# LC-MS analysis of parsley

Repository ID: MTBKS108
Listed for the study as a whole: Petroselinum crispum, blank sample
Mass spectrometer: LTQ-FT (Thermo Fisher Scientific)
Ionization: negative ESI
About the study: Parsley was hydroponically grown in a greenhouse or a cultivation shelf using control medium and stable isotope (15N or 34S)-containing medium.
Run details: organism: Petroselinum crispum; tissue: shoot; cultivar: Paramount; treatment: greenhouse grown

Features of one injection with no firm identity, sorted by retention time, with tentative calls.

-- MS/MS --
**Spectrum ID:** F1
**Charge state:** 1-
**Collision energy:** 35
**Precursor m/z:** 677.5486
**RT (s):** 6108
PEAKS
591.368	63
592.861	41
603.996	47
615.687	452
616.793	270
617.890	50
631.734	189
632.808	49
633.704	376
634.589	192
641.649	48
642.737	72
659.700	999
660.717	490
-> Likely inorganic or metal-containing ion.

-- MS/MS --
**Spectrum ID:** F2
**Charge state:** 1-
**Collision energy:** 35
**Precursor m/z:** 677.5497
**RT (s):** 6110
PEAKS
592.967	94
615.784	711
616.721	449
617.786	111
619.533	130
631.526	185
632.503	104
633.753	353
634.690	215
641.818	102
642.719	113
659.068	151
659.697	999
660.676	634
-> Likely inorganic or metal-containing ion.

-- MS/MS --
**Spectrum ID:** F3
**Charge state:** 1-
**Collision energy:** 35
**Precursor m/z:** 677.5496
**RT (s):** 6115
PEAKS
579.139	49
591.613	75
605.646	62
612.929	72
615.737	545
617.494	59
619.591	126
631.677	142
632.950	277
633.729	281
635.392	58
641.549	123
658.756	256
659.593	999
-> Likely inorganic or metal-containing ion.

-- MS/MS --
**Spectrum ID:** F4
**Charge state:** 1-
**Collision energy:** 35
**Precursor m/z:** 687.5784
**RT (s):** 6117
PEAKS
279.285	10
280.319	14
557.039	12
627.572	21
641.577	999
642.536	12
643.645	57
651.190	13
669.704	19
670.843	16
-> Likely inorganic or metal-containing ion.

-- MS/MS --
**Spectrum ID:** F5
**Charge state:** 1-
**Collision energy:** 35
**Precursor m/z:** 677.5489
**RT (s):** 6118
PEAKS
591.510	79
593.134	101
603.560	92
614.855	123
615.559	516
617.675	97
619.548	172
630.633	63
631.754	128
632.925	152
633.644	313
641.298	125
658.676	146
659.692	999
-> Likely inorganic or metal-containing ion.

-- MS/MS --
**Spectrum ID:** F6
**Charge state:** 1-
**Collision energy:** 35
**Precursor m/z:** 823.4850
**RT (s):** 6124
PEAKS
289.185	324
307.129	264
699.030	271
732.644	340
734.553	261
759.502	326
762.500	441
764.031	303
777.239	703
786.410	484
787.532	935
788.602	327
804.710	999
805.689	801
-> Ion formula probably C44H71O14-. Some main peaks are unassigned, so the spectrum may be mixed.

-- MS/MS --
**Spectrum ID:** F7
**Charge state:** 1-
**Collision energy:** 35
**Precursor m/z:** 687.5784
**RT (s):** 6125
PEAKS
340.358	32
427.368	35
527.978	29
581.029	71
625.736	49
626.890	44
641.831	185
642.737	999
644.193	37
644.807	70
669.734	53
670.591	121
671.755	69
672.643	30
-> Likely inorganic or metal-containing ion.

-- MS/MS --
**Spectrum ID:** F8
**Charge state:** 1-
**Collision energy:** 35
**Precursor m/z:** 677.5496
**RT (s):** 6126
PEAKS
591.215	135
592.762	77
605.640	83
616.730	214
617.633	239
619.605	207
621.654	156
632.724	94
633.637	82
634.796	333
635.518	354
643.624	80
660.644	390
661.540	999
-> Likely inorganic or metal-containing ion.
